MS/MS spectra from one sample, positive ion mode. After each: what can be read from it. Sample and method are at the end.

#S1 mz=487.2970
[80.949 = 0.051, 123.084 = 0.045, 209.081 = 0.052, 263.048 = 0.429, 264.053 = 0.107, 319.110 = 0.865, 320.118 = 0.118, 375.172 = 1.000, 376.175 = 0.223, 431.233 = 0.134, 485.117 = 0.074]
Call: Tentatively CC(C)(C)c1cc2c(c(C(C)(C)C)c1)OP(=O)(O)Oc1c(cc(C(C)(C)C)cc1C(C)(C)C)C2 (C29H43O4P, [M+H]+). Likely class: Organic phosphoric acids and derivatives. Elutes at 462 s.
Candidates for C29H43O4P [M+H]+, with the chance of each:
  CC(C)(C)c1cc2c(c(C(C)(C)C)c1)OP(=O)(O)Oc1c(cc(C(C)(C)C)cc1C(C)(C)C)C2 (0.58)
  none of these (0.42)
Annotated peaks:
  m/z 319.110 C17H20O4P+ (loss of C12H24)
  m/z 375.172 C21H28O4P+ (loss of C8H16)
  m/z 431.233 C25H36O4P+ (loss of C4H8)

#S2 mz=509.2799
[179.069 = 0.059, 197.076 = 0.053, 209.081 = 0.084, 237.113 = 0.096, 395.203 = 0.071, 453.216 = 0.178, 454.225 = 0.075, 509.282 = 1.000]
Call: Ion formula probably C29H43NaO4P+. Another ion of the same compound would help confirm this. Elutes at 464 s.

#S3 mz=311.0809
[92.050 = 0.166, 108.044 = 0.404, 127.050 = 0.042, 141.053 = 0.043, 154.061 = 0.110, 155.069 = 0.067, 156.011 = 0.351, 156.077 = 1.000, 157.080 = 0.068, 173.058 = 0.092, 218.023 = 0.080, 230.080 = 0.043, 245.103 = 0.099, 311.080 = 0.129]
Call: [M+H]+ of C12H14N4O4S, probably Sulfadimethoxine, COc1cc(NS(=O)(=O)c2ccc(N)cc2)nc(OC)n1. Likely class: Benzene and substituted derivatives. Elutes at 234 s.
Candidates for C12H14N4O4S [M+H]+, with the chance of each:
  Sulfadimethoxine, COc1cc(NS(=O)(=O)c2ccc(N)cc2)nc(OC)n1 (0.79)
  sulphamoprine, COc1cc(OC)nc(NS(=O)(=O)c2ccc(N)cc2)n1 (0.09)
  Sulfadoxine, COc1ncnc(NS(=O)(=O)c2ccc(N)cc2)c1OC (0.05)
  none of these (0.07)
Annotated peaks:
  m/z 92.050 C6H6N+ from *c1ccc(N)cc1
  m/z 108.044 C6H6NO+
  m/z 127.050 C5H7N2O2+ (loss of C7H8N2O2S)
  m/z 154.061 C6H8N3O2+ from *Nc1cc(OC)nc(OC)n1
  m/z 156.011 C6H6NO2S+ from *S(=O)(=O)c1ccc(N)cc1
  m/z 156.077 C6H10N3O2+ from *Nc1cc(OC)nc(OC)n1
  m/z 218.023 C6H8N3O4S+ from *S(=O)(=O)Nc1cc(OC)nc(OC)n1
  m/z 245.103 C12H13N4O2+ (loss of H2O2S)
  m/z 311.080 precursor

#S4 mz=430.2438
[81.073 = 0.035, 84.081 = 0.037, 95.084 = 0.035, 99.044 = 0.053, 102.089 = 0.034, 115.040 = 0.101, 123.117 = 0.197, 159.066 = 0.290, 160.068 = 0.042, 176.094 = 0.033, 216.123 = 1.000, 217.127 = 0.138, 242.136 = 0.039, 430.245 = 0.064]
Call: [M+H]+ of C21H35NO8, probably COC(=O)CCC(=O)OCCN1C(C)(C)CC(OC(=O)CCC(=O)OC)CC1(C)C. Likely class: Carboxylic acids and derivatives. Elutes at 208 s.
Candidates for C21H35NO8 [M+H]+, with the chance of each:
  COC(=O)CCC(=O)OCCN1C(C)(C)CC(OC(=O)CCC(=O)OC)CC1(C)C (0.78)
  none of these (0.22)
Annotated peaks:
  m/z 99.044 C5H7O2+
  m/z 115.040 C5H7O3+ from *C(=O)CCC(=O)OC
  m/z 123.117 C9H15+
  m/z 159.066 C7H11O4+ from *CCOC(=O)CCC(=O)OC
  m/z 216.123 C10H18NO4+
  m/z 430.245 precursor

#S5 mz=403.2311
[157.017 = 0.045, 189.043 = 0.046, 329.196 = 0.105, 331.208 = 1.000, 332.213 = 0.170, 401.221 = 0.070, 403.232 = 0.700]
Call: Likely formula C18H36O8 ([M+Na]+, ion C18H36NaO8+). Elutes at 257 s.
Candidates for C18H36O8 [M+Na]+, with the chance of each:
  CCC(C)COCCOCCOCCOCCOCCOCCC(=O)O (0.40)
  CCCCCOCCOCCOCCOCCOCCOCCC(=O)O (0.14)
  CC(O)COC(C)COC(C)COC(C)COC(C)COCCC(=O)O (0.07)
  none of these (0.39)
Annotated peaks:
  m/z 331.208 C15H32NaO6+ (loss of C3H4O2)
  m/z 403.232 precursor

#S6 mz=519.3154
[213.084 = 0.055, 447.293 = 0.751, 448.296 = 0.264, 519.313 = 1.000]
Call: Likely formula C24H48O10 ([M+Na]+, ion C24H48NaO10+). Likely class: Carboxylic acids and derivatives. A better scan would help confirm this. Elutes at 299 s.
Candidates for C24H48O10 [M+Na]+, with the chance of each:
  CC(O)COC(C)COC(C)COC(C)COC(C)COC(C)COC(C)COCCC(=O)O (0.16)
  CC(O)COC(C)COC(C)COC(C)COC(C)COC(C)COC(C)COC(C)C(=O)O (in silico) (0.03)
  none of these (0.81)

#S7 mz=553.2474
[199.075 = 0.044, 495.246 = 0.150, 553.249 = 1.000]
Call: Ion formula probably C24H41O14+. Another ion of the same compound would help confirm this. Elutes at 200 s.
Annotated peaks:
  m/z 199.075 C13H11O2+
  m/z 495.246 C22H39O12+ (loss of C2H2O2)
  m/z 553.249 precursor

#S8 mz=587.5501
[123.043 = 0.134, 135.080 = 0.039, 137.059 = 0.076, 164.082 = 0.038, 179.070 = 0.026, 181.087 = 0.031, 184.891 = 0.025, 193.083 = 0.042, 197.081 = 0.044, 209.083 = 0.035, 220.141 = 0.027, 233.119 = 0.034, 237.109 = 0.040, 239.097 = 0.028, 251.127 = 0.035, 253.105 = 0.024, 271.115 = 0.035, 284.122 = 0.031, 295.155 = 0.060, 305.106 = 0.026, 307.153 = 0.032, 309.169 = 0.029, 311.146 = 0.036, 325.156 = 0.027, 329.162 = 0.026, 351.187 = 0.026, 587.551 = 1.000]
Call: Ion formula probably C36H72N2NaO2+. Another ion of the same compound would help confirm this. Elutes at 544 s.

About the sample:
Mass spectrometer: maXis
Preparation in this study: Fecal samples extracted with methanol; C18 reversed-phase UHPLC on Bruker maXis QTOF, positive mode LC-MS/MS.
Run type: pooled QC
Method: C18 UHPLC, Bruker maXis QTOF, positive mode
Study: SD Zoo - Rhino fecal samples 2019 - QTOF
Tags: rhino, transition, fecal metabolome
MassIVE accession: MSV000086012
